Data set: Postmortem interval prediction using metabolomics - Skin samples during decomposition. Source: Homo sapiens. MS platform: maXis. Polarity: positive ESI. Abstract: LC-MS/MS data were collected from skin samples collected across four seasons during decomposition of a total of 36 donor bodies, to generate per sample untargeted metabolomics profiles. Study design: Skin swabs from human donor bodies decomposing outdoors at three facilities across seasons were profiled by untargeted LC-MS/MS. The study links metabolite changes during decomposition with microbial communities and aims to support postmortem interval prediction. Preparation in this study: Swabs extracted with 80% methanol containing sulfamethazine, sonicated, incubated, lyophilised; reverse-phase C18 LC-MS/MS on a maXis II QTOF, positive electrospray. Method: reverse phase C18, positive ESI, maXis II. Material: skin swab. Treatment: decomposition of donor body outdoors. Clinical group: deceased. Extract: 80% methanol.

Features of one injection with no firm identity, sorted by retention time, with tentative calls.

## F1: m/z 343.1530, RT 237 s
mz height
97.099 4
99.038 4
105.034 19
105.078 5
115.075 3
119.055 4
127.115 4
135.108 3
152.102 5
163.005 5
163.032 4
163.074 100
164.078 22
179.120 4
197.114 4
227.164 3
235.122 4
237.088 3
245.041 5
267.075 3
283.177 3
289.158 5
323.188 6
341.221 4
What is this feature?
Fragments: 163.074 C10H11O2+, 105.034 C7H5O+. Tentatively Di(propylene glycol) dibenzoate, CC(COCC(C)OC(=O)c1ccccc1)OC(=O)c1ccccc1 (C20H22O5, [M+H]+). (p = 0.52).
Chance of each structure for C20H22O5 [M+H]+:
0.52 Di(propylene glycol) dibenzoate, CC(COCC(C)OC(=O)c1ccccc1)OC(=O)c1ccccc1
0.08 2-(2-benzoyloxypropoxy)propyl benzoate, CC(COC(=O)c1ccccc1)OCC(C)OC(=O)c1ccccc1
0.40 something else

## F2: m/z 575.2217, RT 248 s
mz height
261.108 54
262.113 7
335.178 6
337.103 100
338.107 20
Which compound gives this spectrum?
Assigned ions: 337.103 C18H18NaO5+, 261.108 C13H18NaO4+. Ion formula probably C31H36NaO9+. (p = 0.60)

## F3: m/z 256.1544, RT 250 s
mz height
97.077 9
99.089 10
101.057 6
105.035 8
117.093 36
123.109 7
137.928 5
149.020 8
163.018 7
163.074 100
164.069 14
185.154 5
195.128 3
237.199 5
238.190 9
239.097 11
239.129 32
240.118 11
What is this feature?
Precursor loses NH3 to 239.129. Ion formula probably C13H22NO4+. This scan alone may not settle the call. (p = 0.74)

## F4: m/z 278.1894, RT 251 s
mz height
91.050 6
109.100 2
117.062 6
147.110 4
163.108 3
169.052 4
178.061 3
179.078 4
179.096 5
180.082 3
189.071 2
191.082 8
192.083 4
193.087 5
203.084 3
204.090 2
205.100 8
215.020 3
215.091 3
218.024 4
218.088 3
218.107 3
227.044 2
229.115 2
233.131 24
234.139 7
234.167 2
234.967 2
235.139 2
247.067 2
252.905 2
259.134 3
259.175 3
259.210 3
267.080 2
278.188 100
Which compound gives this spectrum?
Precursor loses C2H7N to 233.131. Ion formula probably C20H24N+.

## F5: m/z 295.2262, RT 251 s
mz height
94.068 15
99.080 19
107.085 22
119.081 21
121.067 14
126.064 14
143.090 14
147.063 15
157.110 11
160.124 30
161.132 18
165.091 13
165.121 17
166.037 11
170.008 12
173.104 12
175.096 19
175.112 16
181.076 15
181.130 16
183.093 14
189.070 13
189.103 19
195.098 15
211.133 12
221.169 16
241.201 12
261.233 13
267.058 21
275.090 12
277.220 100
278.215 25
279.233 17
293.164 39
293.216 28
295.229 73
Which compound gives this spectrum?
Fragment formulas: 107.085 C8H11+, 99.080 C6H11O+. Ion formula probably C18H31O3+. Some main peaks are unassigned, so the spectrum may be mixed.

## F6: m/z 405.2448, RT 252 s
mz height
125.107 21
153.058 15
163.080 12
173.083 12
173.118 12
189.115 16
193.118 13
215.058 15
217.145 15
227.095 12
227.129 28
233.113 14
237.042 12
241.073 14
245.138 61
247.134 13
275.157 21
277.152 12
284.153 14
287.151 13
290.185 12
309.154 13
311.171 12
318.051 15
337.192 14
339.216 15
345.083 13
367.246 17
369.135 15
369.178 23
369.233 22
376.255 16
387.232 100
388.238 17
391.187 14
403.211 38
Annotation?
Ion formula probably C20H37O8+. This scan alone may not settle the call. Some main peaks are unassigned, so the spectrum may be mixed.

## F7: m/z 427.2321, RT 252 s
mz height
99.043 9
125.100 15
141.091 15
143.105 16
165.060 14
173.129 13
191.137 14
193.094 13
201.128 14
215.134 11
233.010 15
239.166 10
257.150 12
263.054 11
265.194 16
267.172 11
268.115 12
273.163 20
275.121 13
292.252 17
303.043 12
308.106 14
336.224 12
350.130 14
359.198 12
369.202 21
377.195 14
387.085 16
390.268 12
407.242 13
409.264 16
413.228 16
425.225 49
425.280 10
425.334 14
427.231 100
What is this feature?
Ion formula probably C20H36NaO8+. This ion alone may not settle the call.

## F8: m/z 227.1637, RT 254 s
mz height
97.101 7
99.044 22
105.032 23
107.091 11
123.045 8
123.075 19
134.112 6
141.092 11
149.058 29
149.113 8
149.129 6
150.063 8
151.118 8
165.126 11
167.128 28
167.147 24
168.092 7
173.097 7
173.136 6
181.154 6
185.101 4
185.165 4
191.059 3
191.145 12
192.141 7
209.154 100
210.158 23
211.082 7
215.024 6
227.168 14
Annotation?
Precursor loses H2O to 209.154. Likely formula C13H22O3 ([M+H]+, ion C13H23O3+). (p = 0.79)

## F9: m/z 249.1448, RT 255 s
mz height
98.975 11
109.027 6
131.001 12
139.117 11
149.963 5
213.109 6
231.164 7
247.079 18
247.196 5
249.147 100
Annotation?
Ion formula probably C15H21O3+. This scan alone may not settle the call.

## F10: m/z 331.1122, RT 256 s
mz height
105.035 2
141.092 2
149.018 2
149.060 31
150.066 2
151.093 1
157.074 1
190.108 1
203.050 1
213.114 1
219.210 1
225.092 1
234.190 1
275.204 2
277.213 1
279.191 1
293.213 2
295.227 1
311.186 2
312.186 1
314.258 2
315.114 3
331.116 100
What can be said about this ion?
Ion formula probably C16H20NaO6+. This scan alone may not settle the call. (p = 0.75)

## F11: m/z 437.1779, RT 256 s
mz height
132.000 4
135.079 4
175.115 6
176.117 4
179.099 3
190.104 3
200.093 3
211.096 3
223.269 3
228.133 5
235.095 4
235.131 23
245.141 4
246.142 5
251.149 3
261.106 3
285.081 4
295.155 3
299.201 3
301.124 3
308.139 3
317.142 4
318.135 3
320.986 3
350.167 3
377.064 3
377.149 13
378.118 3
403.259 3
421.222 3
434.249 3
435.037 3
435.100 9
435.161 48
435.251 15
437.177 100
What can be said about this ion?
Ion formula probably C20H30NaO9+. This scan alone may not settle the call.

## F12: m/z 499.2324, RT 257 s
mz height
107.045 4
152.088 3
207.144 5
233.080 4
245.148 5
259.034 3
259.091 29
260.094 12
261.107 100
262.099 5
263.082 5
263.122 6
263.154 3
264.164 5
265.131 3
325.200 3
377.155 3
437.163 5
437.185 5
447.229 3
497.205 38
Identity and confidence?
Ion formula probably C26H36NaO8+. This scan alone may not settle the call. (p = 0.87)

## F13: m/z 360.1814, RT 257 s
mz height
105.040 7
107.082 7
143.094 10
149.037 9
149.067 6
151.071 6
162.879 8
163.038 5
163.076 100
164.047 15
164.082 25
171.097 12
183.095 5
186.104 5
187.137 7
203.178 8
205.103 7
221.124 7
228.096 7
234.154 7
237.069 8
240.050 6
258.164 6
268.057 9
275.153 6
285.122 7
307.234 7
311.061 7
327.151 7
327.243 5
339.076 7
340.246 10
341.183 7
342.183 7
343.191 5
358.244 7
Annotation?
Ion formula probably C20H26NO5+. This scan alone may not settle the call. (p = 0.90)

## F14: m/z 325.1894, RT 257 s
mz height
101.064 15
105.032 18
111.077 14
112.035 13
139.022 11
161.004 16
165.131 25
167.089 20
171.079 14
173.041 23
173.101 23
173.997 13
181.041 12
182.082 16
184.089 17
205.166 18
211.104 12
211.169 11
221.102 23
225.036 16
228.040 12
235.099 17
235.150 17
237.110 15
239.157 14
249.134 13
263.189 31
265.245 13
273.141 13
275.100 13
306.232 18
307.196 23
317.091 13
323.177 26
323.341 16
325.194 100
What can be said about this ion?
Peaks explained: 235.150 C18H19+, 171.079 C12H11O+. Ion formula probably C20H25N2O2+. Some main peaks are unassigned, so the spectrum may be mixed.

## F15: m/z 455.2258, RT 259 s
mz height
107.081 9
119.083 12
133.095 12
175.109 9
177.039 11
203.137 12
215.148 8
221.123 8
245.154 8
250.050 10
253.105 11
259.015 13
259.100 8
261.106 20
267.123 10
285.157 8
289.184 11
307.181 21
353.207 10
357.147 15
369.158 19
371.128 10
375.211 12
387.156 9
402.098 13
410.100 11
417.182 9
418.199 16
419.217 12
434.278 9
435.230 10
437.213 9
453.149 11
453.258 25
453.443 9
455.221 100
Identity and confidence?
Ion formula probably C21H36NaO9+. This ion alone may not settle the call.

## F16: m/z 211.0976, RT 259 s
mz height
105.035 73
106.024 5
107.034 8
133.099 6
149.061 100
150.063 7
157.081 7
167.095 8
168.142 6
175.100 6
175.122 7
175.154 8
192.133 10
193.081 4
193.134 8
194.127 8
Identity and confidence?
[M+H]+ of C11H14O4, probably 2-(2-Hydroxyethoxy)ethyl benzoate, O=C(OCCOCCO)c1ccccc1. This scan alone may not settle the call. (p = 0.77).
Chance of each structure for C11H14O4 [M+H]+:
0.77 2-(2-Hydroxyethoxy)ethyl benzoate, O=C(OCCOCCO)c1ccccc1
0.23 something else
